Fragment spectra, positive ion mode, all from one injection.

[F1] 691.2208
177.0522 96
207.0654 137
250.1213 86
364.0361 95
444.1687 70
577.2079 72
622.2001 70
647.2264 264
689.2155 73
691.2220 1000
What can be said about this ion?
Tentative composition C31H40NaO16+. RT 2.6 min.
Peak assignments: 691.2220: C31H40NaO16+ precursor; 647.2264: C30H40NaO14+ (loss of CO2); 207.0654: C11H11O4+; 177.0522: C8H10NaO3+

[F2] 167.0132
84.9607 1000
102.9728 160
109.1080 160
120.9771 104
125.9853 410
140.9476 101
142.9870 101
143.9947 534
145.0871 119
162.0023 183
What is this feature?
Likely inorganic or metal-containing ion. RT 3.4 min.

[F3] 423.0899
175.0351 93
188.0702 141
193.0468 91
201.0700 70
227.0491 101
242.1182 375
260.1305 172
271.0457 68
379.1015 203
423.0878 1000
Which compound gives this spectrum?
Tentative composition C17H20NaO11+. This scan alone may not settle the call. RT 2.7 min.

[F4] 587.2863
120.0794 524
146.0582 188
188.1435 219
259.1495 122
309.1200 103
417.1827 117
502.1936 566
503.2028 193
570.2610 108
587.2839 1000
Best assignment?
Likely formula C33H38N4O6 ([M+H]+, ion C33H39N4O6+). Likely class: Carboxylic acids and derivatives. RT 3.1 min.
Peak assignments: 587.2839: C33H39N4O6+ precursor; 570.2610: C33H36N3O6+ (loss of NH3); 502.1936: C28H28N3O6+ (loss of C5H11N); 309.1200: C13H17N4O5+; 259.1495: C20H19+; 188.1435: C13H18N+; 120.0794: C8H10N+

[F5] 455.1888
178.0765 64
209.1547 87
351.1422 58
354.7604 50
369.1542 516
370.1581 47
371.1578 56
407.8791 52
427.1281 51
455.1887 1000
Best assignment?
Likely formula C20H32O10 ([M+Na]+, ion C20H32NaO10+). This scan alone may not settle the call. RT 3.2 min.
Peak assignments: 455.1887: C20H32NaO10+ precursor; 209.1547: C13H21O2+

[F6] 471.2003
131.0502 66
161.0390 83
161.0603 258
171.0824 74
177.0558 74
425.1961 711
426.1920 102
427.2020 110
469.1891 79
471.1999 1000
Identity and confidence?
[M+H]+ of C26H30O8; best candidate, uncertain: Limonin, CC1(C)OC2CC(=O)OCC23C1CC(=O)C1(C)C3CCC2(C)C(c3ccoc3)OC(=O)C3OC321. RT 2.8 min.
Peak assignments: 471.1999: C26H31O8+ precursor; 425.1961: C25H29O6+ (loss of CH2O2); 177.0558: C10H9O3+; 161.0603: C10H9O2+; 131.0502: C9H7O+
Chance of each structure for C26H30O8 [M+H]+: Limonin, CC1(C)OC2CC(=O)OCC23C1CC(=O)C1(C)C3CCC2(C)C(c3ccoc3)OC(=O)C3OC321: 0.57; CC1(C)OC2CC(=O)OCC23C1CC(=O)C1(C)C3CCC2(C)C(c3ccco3)OC(=O)C3OC321: 0.04; other: 0.39

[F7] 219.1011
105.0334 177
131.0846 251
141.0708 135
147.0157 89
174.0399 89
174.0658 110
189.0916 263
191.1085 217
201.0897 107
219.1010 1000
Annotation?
Composition C13H15O3+; not identified further. RT 2.7 min.

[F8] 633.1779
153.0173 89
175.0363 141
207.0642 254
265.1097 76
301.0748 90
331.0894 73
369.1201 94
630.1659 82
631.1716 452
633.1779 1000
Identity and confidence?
Tentative composition C28H34NaO15+. RT 2.9 min.
Peak assignments: 633.1779: C28H34NaO15+ precursor; 369.1201: C17H21O9+; 331.0894: C10H19O12+; 301.0748: C9H17O11+; 175.0363: C8H8NaO3+; 153.0173: C7H5O4+

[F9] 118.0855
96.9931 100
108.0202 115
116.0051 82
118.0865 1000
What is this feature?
Tentative composition C5H12NO2+. RT 3.2 min.

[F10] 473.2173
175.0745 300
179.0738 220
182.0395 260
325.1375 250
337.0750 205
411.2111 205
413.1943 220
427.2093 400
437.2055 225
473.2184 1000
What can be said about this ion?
Tentative composition C26H33O8+. This scan alone may not settle the call. Some main peaks are unassigned, so the spectrum may be mixed. RT 3.2 min.

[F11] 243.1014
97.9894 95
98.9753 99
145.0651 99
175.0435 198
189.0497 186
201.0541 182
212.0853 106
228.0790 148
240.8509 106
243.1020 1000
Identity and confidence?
Composition C15H15O3+; not identified further. RT 2.9 min.

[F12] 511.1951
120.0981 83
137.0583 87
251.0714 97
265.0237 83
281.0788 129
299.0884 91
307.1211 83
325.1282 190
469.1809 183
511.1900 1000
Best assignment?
Likely formula C26H32O9 ([M+Na]+, ion C26H32NaO9+). Another ion of the same compound would help confirm this. RT 2.8 min.
Peak assignments: 511.1900: C26H32NaO9+ precursor; 469.1809: C24H30NaO8+ (loss of C2H2O)

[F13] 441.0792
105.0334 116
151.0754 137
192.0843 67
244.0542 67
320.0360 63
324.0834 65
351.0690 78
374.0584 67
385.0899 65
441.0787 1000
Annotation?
Tentative composition C20H18NaO10+. RT 3.3 min.

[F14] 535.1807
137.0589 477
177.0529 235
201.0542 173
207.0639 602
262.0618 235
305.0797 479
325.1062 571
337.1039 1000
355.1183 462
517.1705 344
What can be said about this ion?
Tentatively Aegineoside, COc1cc(C2Oc3c(OC)cc(C=CC(=O)O)cc3C2CO)ccc1OC1OC(CO)C(O)C(O)C1O or a related isomer (C26H30O12, [M+H]+). RT 2.8 min.
Peak assignments: 517.1705: C26H29O11+ (loss of H2O); 355.1183: C20H19O6+; 337.1039: C20H17O5+; 325.1062: C19H17O5+; 207.0639: C11H11O4+; 201.0542: C12H9O3+; 177.0529: C10H9O3+; 137.0589: C8H9O2+
Chance of each structure for C26H30O12 [M+H]+: Aegineoside, COc1cc(C2Oc3c(OC)cc(C=CC(=O)O)cc3C2CO)ccc1OC1OC(CO)C(O)C(O)C1O: 0.31; COc1cc(C2Oc3c(OC)cc(C=CC(=O)OC4OC(CO)C(O)C(O)C4O)cc3C2CO)ccc1O (in silico): 0.05; COc1cc(C2Oc3c(OC)cc(C=CC(=O)O)cc3C2COC2OC(CO)C(O)C(O)C2O)ccc1O (in silico): 0.03; other: 0.61

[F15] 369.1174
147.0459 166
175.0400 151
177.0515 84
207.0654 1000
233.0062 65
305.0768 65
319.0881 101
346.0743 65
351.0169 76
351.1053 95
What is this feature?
Likely formula C17H20O9 ([M+H]+, ion C17H21O9+). RT 3.4 min.
Peak assignments: 351.1053: C17H19O8+ (loss of H2O); 207.0654: C11H11O4+; 175.0400: C10H7O3+

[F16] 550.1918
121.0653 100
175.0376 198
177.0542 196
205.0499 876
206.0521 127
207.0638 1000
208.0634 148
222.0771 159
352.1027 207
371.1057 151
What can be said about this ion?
Likely formula C26H31NO12 ([M+H]+, ion C26H32NO12+). RT 2.8 min.
Peak assignments: 352.1027: C16H18NO8+; 222.0771: C11H12NO4+; 207.0638: C11H11O4+; 205.0499: C11H9O4+; 177.0542: C10H9O3+; 175.0376: C10H7O3+; 121.0653: C8H9O+
Chance of each structure for C26H31NO12 [M+H]+: COc1cc(C(O)C(CO)Oc2c(OC)cc(C=CC(=O)NC(CCC(=O)O)C(=O)O)cc2OC)ccc1O (in silico): 0.15; other: 0.85

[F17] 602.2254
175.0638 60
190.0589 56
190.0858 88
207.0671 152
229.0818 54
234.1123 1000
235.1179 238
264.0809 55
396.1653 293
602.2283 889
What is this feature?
Tentative composition C30H36NO12+. RT 2.7 min.
Peak assignments: 602.2283: C30H36NO12+ precursor; 396.1653: C19H26NO8+; 234.1123: C13H16NO3+; 190.0858: C11H12NO2+

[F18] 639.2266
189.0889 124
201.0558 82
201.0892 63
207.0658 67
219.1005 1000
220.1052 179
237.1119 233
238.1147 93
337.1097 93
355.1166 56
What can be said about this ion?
Likely formula C30H38O15 ([M+H]+, ion C30H39O15+). Likely class: Lignan glycosides. RT 3.0 min.
Peak assignments: 355.1166: C20H19O6+; 337.1097: C13H21O10+; 237.1119: C13H17O4+; 219.1005: C13H15O3+; 207.0658: C11H11O4+; 201.0892: C13H13O2+; 201.0558: C12H9O3+

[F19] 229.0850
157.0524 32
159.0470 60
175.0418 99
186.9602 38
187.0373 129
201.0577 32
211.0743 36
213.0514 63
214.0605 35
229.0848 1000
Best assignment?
Composition C14H13O3+; not identified further. RT 3.0 min.

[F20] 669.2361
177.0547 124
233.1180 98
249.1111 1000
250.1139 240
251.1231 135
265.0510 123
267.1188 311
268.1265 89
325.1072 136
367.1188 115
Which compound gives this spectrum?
Likely formula C31H40O16 ([M+H]+, ion C31H41O16+). This scan alone may not settle the call. RT 2.9 min.
Peak assignments: 367.1188: C21H19O6+; 325.1072: C19H17O5+; 267.1188: C21H15+; 265.0510: C16H9O4+; 249.1111: C14H17O4+; 233.1180: C14H17O3+; 177.0547: C10H9O3+

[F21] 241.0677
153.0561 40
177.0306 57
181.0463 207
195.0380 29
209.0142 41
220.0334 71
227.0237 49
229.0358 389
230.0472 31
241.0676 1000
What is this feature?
Composition C9H14NaO6+; not identified further. RT 2.6 min.

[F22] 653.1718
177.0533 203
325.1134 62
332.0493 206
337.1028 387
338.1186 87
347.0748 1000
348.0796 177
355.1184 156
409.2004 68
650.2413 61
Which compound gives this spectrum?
Tentative composition C29H33O17+. RT 3.1 min.
Peak assignments: 409.2004: C25H29O5+; 355.1184: C20H19O6+; 347.0748: C17H15O8+; 325.1134: C12H21O10+; 177.0533: C10H9O3+
Chance of each structure for C29H32O17 [M+H]+: COc1cc(-c2oc3c(OC)c(O)cc(O)c3c(=O)c2OC2OC(COC(=O)CC(C)(O)CC(=O)O)C(O)C(O)C2O)ccc1O: 0.15; other: 0.85

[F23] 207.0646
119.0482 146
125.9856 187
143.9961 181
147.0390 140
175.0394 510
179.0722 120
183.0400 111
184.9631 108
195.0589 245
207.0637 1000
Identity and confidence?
Likely formula C11H10O4 ([M+H]+, ion C11H11O4+). RT 3.4 min.

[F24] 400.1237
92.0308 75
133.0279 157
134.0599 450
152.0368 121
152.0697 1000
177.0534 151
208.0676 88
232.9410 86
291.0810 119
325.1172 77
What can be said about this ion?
Likely formula C17H21NO10 ([M+H]+, ion C17H22NO10+). This scan alone may not settle the call. RT 3.0 min.
Peak assignments: 177.0534: C10H9O3+; 152.0697: C8H10NO2+; 134.0599: C8H8NO+; 133.0279: C8H5O2+
Chance of each structure for C17H21NO10 [M+H]+: CNc1ccccc1C(=O)OC1OC(COC(=O)CC(=O)O)C(O)C(O)C1O (in silico): 0.12; other: 0.88

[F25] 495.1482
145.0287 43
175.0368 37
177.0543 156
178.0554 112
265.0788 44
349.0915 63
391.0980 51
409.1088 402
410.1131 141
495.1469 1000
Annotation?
Likely formula C21H28O12 ([M+Na]+, ion C21H28NaO12+). This scan alone may not settle the call. RT 2.9 min.
Peak assignments: 495.1469: C21H28NaO12+ precursor; 391.0980: C17H20NaO9+; 177.0543: C10H9O3+; 175.0368: C8H8NaO3+; 145.0287: C9H5O2+
Chance of each structure for C21H28O12 [M+Na]+: COc1cc(C=CC(=O)OCC2OC(OC(C)(C)C(=O)O)C(O)C(O)C2O)cc(OC)c1O: 0.45; other: 0.55

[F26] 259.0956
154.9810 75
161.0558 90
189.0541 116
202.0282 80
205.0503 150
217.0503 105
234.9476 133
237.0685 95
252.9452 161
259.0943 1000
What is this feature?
Tentative composition C15H15O4+. RT 3.0 min.

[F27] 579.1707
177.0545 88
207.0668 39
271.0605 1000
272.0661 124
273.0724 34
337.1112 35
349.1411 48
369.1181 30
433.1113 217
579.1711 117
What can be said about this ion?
Tentatively Isorhoifolin, CC1OC(OCC2OC(Oc3cc(O)c4c(=O)cc(-c5ccc(O)cc5)oc4c3)C(O)C(O)C2O)C(O)C(O)C1O or a related isomer (C27H30O14, [M+H]+). RT 2.8 min.
Peak assignments: 579.1711: C27H31O14+ precursor; 433.1113: C21H21O10+; 349.1411: C22H21O4+; 271.0605: C15H11O5+; 177.0545: C10H9O3+
Chance of each structure for C27H30O14 [M+H]+: Isorhoifolin, CC1OC(OCC2OC(Oc3cc(O)c4c(=O)cc(-c5ccc(O)cc5)oc4c3)C(O)C(O)C2O)C(O)C(O)C1O: 0.64; other: 0.36

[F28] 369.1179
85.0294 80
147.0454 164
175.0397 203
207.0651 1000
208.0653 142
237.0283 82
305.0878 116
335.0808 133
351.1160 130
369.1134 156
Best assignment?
Likely formula C17H20O9 ([M+H]+, ion C17H21O9+). RT 2.9 min.
Peak assignments: 369.1134: C17H21O9+ precursor; 305.0878: C12H17O9+ (loss of C5H4); 207.0651: C11H11O4+; 175.0397: C10H7O3+; 85.0294: C4H5O2+

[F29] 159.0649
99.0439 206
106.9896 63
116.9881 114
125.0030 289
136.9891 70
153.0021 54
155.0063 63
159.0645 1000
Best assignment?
Likely formula C7H10O4 ([M+H]+, ion C7H11O4+). RT 2.6 min.

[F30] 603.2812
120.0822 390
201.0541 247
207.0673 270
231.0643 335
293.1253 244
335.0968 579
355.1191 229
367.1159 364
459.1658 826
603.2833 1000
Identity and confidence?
Likely formula C33H38N4O7 ([M+H]+, ion C33H39N4O7+). This scan alone may not settle the call. RT 2.9 min.
Peak assignments: 603.2833: C33H39N4O7+ precursor; 335.0968: C14H15N4O6+; 293.1253: C13H17N4O4+; 207.0673: C12H7N4+; 201.0541: C12H9O3+

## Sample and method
Species: Citrus sinensis
Mass spectrometer: maXis 4G
Preparation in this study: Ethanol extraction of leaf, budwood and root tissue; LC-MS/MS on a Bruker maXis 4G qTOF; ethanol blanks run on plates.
Setting: orchard grove
Extract: ethanol
Genotype: rootstock Sour Orange
Strain: Parson Brown scion
Disease rating: 1
Material: Budwood
Health: Survivor
Data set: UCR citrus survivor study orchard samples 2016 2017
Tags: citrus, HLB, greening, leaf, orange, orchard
